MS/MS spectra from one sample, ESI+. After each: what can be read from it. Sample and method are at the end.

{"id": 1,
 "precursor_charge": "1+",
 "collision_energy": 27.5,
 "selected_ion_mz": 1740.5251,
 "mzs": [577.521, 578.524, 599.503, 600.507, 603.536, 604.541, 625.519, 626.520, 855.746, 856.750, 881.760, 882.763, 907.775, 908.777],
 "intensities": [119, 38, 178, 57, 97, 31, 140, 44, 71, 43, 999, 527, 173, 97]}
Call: The ion is C110H204NaO12+. This ion alone may not settle the call. Some main peaks are unassigned, so the spectrum may be mixed. Retention time: 1268 s.

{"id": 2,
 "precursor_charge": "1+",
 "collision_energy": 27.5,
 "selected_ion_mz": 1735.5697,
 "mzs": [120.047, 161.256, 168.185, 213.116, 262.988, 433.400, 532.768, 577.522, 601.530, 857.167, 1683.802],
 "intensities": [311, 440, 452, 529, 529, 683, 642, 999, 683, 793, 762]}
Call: The ion is C110H208NO12+. This ion alone may not settle the call. Some main peaks are unassigned, so the spectrum may be mixed. Retention time: 1274 s.

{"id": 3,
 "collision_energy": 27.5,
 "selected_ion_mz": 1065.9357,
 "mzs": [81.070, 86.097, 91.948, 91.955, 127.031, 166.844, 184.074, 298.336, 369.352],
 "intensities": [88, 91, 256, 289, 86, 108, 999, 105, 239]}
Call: Formula: undetermined. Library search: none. Retention time: 1267 s.

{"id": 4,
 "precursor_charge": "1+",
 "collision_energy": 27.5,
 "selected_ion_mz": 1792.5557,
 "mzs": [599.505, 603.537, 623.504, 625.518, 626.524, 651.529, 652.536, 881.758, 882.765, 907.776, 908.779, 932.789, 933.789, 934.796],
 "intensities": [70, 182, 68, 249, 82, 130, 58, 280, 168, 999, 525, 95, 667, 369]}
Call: The ion is C114H208NaO12+. This ion alone may not settle the call. Some main peaks are unassigned, so the spectrum may be mixed. Retention time: 1266 s.

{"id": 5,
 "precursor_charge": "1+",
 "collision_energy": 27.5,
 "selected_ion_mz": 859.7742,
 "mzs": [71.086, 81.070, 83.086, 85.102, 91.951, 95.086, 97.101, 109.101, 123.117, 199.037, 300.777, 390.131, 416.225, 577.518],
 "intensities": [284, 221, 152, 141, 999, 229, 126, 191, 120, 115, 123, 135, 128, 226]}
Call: The ion is C55H103O6+. Likely class: Glycerolipids. Retention time: 1275 s.
Peaks:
  577.518 C37H69O4+
  123.117 C9H15+
  109.101 C8H13+
  97.101 C7H13+
  95.086 C7H11+
  85.102 C6H13+
  83.086 C6H11+
  81.070 C6H9+
  71.086 C5H11+

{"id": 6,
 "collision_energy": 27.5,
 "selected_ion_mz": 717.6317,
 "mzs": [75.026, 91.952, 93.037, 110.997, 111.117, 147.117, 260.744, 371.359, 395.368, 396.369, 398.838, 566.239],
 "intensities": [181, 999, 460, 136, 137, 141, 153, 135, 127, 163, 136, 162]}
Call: Formula: undetermined. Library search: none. Retention time: 1272 s.

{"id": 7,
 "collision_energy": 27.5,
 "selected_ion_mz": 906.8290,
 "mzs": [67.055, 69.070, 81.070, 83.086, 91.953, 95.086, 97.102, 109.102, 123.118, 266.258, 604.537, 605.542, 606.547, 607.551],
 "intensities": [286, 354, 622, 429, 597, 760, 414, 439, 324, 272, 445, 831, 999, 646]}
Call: Formula: undetermined. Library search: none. Retention time: 1272 s.

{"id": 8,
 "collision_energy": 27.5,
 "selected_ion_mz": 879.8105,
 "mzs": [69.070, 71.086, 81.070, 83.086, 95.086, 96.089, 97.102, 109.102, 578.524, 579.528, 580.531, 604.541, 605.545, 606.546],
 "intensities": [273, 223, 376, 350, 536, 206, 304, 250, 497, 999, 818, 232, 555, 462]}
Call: Ion formula probably C54H107N2O6+. This ion alone may not settle the call. Retention time: 1271 s.
Peaks:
  606.546 C38H72NO4+
  605.545 C34H73N2O6+
  580.531 C36H70NO4+
  109.102 C8H13+
  97.102 C7H13+
  95.086 C7H11+
  83.086 C6H11+
  81.070 C6H9+
  71.086 C5H11+
  69.070 C5H9+

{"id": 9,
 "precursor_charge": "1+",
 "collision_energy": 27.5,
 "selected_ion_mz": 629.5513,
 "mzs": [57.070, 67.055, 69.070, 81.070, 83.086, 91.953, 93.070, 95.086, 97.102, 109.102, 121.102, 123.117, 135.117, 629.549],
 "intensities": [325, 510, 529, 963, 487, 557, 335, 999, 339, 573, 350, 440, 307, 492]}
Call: Ion formula probably C41H73O4+. Retention time: 1274 s.
Peaks:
  629.549 C41H73O4+ precursor
  135.117 C10H15+
  123.117 C9H15+
  121.102 C9H13+
  109.102 C8H13+
  97.102 C7H13+
  95.086 C7H11+
  93.070 C7H9+
  83.086 C6H11+
  81.070 C6H9+
  69.070 C5H9+
  67.055 C5H7+
  57.070 C4H9+

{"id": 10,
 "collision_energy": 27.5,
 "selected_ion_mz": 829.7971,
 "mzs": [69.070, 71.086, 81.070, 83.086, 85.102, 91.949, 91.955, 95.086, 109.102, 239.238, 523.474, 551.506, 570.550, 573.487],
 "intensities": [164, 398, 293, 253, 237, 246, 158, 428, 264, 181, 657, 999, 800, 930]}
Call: Formula: undetermined. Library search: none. The spectrum may be mixed. Retention time: 1269 s.

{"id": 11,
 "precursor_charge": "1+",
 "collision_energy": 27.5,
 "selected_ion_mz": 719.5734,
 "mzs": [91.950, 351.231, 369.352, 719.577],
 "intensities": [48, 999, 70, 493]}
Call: Likely the lipid CE 22:6 (C49H76O2, [M+Na]+). Retention time: 1269 s.
Peaks:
  719.577 C49H76NaO2+ precursor
  351.231 C22H32NaO2+

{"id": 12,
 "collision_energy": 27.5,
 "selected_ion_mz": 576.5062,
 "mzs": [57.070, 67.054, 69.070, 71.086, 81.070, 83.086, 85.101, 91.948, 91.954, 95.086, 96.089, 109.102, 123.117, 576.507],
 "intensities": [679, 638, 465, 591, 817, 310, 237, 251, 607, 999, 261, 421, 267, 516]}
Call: Formula: undetermined. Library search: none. Retention time: 1272 s.

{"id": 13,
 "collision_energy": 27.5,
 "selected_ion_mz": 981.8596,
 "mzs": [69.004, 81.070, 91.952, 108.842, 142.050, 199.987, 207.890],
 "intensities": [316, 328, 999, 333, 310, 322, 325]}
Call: Ion formula probably C62H113N2O6+. This ion alone may not settle the call. Some main peaks are unassigned, so the spectrum may be mixed. Retention time: 1264 s.

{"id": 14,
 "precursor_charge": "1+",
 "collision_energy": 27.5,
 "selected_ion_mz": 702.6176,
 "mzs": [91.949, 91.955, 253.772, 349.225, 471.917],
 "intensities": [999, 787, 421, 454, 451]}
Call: The ion is C48H80NO2+. This scan alone may not settle the call. Some main peaks are unassigned, so the spectrum may be mixed. Retention time: 1270 s.

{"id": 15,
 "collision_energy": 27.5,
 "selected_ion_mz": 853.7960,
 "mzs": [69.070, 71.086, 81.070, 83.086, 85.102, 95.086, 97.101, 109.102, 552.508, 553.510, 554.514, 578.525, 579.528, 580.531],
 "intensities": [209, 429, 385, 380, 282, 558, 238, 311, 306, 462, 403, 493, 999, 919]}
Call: Ion formula probably C52H105N2O6+. This ion alone may not settle the call. Retention time: 1271 s.
Peaks:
  580.531 C36H70NO4+
  554.514 C34H68NO4+
  109.102 C8H13+
  97.101 C7H13+
  95.086 C7H11+
  85.102 C6H13+
  83.086 C6H11+
  81.070 C6H9+
  71.086 C5H11+
  69.070 C5H9+

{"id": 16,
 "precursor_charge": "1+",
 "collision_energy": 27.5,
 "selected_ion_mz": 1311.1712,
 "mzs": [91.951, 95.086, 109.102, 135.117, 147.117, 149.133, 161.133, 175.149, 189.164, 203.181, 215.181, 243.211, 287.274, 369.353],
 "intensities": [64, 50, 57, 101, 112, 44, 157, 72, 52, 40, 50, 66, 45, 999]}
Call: Likely the lipid CE 18:3 (C45H74O2, [2M+NH4]+). This ion alone may not settle the call. Retention time: 1271 s.
Peaks:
  369.353 C27H45+
  287.274 C21H35+
  243.211 C18H27+
  215.181 C16H23+
  203.181 C15H23+
  189.164 C14H21+
  175.149 C13H19+
  161.133 C12H17+
  149.133 C11H17+
  147.117 C11H15+
  135.117 C10H15+
  109.102 C8H13+
  95.086 C7H11+

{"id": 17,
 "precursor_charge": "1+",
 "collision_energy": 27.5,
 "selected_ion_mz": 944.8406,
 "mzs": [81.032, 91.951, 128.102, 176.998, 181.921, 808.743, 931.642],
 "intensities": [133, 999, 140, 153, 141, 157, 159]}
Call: Ion formula probably C60H112NO6+. What was isolated is the M+2 isotope of that ion. Retention time: 1272 s.

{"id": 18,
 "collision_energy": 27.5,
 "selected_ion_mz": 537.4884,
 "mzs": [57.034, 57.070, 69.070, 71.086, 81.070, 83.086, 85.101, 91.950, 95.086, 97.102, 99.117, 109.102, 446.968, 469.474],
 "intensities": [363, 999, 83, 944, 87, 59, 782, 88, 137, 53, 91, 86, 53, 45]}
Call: Ion formula probably C34H65O4+. The spectrum may be mixed. Retention time: 1264 s.
Peaks:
  109.102 C8H13+
  99.117 C7H15+
  97.102 C7H13+
  95.086 C7H11+
  85.101 C6H13+
  83.086 C6H11+
  81.070 C6H9+
  71.086 C5H11+
  69.070 C5H9+
  57.070 C4H9+
  57.034 C3H5O+

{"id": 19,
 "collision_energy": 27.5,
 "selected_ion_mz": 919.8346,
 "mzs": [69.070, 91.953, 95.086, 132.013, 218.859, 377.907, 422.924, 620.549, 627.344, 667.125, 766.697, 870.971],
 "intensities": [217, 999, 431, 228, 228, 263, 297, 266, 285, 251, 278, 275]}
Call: Formula: undetermined. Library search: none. Retention time: 1275 s.

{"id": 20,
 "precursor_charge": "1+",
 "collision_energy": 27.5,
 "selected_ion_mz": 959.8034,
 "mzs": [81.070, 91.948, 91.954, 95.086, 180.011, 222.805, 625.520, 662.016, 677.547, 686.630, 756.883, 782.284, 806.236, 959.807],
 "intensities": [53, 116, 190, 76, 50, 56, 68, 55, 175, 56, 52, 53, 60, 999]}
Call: The ion is C61H108NaO6+. This scan alone may not settle the call. Retention time: 1275 s.

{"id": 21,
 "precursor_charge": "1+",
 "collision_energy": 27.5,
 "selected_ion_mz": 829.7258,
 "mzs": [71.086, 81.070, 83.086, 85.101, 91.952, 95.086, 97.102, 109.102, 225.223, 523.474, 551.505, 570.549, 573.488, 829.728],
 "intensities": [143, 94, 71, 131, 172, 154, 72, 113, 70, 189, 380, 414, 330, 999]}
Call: Ion formula probably C51H98NaO6+. Retention time: 1269 s.
Peaks:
  829.728 C51H98NaO6+ precursor
  573.488 C35H66NaO4+
  225.223 C15H29O+
  109.102 C8H13+
  97.102 C7H13+
  95.086 C7H11+
  85.101 C6H13+
  83.086 C6H11+
  81.070 C6H9+
  71.086 C5H11+

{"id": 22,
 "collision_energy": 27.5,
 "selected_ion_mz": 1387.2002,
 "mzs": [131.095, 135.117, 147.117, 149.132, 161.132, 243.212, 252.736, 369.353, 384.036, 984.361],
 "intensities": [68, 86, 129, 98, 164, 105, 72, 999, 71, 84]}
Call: Ion formula probably C96H156NO4+. This ion alone may not settle the call. Retention time: 1275 s.
Peaks:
  369.353 C27H45+
  243.212 C18H27+
  161.132 C12H17+
  149.132 C11H17+
  147.117 C11H15+
  135.117 C10H15+

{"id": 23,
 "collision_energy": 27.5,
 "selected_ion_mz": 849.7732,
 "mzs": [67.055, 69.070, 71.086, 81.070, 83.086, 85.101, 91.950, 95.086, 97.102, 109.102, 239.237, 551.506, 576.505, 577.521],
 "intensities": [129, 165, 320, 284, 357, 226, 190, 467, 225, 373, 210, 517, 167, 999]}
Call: Ion formula probably C53H102NO6+. Retention time: 1266 s.

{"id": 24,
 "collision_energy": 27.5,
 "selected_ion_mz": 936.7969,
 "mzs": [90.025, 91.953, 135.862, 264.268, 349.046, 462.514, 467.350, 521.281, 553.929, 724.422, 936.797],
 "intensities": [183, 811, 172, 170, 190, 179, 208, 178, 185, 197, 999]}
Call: Ion formula probably C58H107NNaO6+. This ion alone may not settle the call. Retention time: 1267 s.

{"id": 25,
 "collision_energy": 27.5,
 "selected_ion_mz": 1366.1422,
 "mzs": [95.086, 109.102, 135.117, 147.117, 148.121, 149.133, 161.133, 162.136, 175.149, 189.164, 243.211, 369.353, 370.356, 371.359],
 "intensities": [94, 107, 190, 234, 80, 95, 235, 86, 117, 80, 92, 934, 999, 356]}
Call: Formula: undetermined. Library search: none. Retention time: 1272 s.

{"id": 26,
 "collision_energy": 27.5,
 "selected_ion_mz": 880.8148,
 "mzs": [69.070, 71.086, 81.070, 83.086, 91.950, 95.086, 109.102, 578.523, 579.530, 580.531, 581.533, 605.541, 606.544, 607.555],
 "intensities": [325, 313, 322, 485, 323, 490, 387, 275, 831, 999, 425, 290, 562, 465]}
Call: Formula: undetermined. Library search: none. Retention time: 1274 s.

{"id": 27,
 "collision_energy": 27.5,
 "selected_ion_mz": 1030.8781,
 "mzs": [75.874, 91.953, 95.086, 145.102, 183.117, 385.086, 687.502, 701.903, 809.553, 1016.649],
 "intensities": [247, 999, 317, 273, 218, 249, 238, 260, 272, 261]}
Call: Ion formula probably C67H116NO6+. Some main peaks are unassigned, so the spectrum may be mixed. Retention time: 1267 s.

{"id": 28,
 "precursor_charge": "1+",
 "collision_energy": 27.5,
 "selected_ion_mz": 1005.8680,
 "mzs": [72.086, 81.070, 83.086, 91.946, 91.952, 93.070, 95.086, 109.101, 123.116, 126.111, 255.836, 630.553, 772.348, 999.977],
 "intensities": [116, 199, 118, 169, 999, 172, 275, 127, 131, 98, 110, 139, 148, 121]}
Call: Ion formula probably C65H114NO6+. What was isolated is the M+1 isotope of that ion. Retention time: 1266 s.

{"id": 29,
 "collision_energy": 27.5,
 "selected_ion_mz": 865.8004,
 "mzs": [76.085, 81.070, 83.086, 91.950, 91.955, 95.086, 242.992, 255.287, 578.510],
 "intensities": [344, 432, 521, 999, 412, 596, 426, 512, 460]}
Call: Ion formula probably C53H105N2O6+. This ion alone may not settle the call. Retention time: 1264 s.

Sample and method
Instrument: Thermo Q Exactive Orbitrap
Run details: run type: pooled QC; chromatography: Reversed phase; Thermo Acclaim C30 (150 x 2.1mm,3um); material: Blood (plasma)
Study: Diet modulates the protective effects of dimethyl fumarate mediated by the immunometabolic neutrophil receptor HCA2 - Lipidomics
